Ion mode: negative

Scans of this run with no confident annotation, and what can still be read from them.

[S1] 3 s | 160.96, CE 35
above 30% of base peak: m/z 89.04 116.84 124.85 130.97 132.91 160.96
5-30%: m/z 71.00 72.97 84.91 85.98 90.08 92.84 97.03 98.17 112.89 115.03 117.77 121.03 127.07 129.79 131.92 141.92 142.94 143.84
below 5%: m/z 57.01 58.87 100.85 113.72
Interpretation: Tentative composition C6H3Cl2O-. The call may need more than this one scan.

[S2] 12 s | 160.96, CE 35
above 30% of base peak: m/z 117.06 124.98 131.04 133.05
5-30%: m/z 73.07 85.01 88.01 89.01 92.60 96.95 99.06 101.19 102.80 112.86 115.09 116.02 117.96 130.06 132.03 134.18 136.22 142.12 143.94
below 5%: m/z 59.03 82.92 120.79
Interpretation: Tentative composition C6H3Cl2O-. The call may need more than this one scan.

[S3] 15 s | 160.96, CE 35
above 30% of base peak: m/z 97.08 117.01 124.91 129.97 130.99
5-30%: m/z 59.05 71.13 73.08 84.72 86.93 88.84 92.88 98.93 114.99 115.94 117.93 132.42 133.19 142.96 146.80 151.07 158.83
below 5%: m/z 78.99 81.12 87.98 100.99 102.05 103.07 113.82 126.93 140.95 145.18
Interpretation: Tentative composition C6H3Cl2O-. The call may need more than this one scan.

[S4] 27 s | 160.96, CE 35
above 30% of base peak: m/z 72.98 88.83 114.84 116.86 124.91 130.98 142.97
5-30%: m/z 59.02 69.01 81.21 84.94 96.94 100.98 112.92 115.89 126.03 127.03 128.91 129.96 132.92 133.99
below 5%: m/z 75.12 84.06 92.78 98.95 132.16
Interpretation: Tentative composition C6H3Cl2O-. The call may need more than this one scan.

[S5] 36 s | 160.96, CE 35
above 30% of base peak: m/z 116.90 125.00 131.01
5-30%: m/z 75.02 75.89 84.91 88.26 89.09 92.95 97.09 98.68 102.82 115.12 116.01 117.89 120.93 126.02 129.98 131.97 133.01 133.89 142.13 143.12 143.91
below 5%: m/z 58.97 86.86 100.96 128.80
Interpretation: Tentative composition C6H3Cl2O-. The call may need more than this one scan.

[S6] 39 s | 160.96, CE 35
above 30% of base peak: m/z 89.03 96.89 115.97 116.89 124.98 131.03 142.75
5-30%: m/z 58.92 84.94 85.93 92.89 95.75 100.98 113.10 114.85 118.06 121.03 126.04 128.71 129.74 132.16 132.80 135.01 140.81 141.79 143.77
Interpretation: Tentative composition C6H3Cl2O-. The call may need more than this one scan.

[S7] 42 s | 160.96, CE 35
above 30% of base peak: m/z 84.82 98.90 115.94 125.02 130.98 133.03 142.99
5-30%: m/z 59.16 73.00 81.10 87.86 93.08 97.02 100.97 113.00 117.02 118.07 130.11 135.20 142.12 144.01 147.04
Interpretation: Tentative composition C6H3Cl2O-. The call may need more than this one scan.

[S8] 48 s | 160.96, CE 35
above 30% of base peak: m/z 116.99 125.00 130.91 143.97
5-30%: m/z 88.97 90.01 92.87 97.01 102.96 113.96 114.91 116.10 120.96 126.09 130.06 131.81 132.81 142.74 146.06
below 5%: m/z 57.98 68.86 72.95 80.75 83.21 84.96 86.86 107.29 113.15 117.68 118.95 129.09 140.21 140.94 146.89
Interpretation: Tentative composition C6H3Cl2O-. The call may need more than this one scan.

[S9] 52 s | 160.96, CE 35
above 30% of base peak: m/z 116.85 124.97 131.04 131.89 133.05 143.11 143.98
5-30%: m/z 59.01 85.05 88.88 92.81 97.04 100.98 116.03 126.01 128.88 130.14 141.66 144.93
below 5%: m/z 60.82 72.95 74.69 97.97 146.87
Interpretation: Tentative composition C6H3Cl2O-. The call may need more than this one scan.

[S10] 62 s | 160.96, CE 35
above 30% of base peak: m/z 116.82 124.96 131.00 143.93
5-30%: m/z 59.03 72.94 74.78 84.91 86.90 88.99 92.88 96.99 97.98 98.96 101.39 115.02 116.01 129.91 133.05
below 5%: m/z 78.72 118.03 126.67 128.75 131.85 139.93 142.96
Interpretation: Tentative composition C6H3Cl2O-. The call may need more than this one scan.

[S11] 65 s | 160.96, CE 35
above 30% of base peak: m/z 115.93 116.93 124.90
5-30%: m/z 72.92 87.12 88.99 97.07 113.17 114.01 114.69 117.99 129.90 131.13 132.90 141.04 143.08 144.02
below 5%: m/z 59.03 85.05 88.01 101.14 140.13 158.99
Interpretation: Tentative composition C6H3Cl2O-. The call may need more than this one scan.

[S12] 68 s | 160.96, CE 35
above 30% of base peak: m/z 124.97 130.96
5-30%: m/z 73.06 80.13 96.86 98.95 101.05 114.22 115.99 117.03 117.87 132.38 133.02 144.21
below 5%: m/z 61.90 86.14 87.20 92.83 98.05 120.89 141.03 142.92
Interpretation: Tentative composition C6H3Cl2O-. The call may need more than this one scan.

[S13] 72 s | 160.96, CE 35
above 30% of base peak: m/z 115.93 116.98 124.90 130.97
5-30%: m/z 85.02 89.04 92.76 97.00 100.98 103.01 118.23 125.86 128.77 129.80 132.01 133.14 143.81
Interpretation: Tentative composition C6H3Cl2O-. The call may need more than this one scan.

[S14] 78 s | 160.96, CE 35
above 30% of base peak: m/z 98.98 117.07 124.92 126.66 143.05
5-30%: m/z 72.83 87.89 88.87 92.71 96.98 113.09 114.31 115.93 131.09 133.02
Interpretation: Tentative composition C6H3Cl2O-. The call may need more than this one scan.

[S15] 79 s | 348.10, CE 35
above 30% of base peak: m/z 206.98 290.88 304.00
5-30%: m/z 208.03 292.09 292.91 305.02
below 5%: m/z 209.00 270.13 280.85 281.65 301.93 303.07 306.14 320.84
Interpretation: Tentative composition C16H18N3O4S-. The call may need more than this one scan.
